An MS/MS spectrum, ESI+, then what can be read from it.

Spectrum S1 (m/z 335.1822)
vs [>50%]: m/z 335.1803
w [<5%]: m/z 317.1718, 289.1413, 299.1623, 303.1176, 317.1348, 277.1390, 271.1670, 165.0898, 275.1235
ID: Tentative composition C17H28NaO5+. A better scan would help confirm this. Retention time: 337 s.

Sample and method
Source given for the study: environmental samples
Mass spectrometer: LTQ Orbitrap Elite
Sample metadata: material: sea spray aerosol on filter
Project: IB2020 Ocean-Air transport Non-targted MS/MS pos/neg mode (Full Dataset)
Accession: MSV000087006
